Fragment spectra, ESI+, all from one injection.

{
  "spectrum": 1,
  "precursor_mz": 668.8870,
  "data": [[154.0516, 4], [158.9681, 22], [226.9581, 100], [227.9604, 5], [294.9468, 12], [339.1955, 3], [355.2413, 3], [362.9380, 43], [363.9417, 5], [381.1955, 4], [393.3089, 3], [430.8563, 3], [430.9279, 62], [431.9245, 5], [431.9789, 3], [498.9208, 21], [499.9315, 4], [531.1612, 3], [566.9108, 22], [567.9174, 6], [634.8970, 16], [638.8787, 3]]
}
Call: Reads as inorganic or metal-containing ion. (p = 0.80). Retention 790 s.

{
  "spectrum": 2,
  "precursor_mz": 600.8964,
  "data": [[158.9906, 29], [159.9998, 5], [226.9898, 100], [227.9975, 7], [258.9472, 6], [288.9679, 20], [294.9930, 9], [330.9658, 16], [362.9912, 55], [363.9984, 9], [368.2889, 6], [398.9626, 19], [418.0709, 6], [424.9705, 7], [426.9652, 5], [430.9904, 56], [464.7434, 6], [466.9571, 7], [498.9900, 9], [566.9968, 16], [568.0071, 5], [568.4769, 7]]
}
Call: Reads as inorganic or metal-containing ion. A better scan would help confirm this. (p = 0.76). Retention 793 s.

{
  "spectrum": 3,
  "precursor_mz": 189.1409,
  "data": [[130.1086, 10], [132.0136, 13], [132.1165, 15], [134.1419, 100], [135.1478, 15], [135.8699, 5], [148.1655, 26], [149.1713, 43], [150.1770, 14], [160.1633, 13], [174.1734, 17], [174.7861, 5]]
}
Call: Tentative composition C12H17N2+. A better scan would help confirm this. Much of the strong signal is not assigned to this ion. Retention 769 s.

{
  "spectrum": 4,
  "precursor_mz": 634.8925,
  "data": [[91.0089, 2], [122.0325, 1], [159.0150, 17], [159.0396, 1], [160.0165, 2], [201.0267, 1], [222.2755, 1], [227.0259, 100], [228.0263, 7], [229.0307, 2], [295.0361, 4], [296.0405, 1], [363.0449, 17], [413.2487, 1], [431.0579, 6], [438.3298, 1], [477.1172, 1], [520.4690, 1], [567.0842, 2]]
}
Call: Reads as inorganic or metal-containing ion. A better scan would help confirm this. (p = 0.74). Retention 771 s.

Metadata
Organism listed for the study: Scleractinia
MS platform: maXis
Preparation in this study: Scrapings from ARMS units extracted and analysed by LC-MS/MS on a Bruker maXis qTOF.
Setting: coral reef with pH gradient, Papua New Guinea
Material: ARMS unit scrapings
Method: maXis qTOF LC-MS
Study: Papua New Guinea pH gradient ARMS
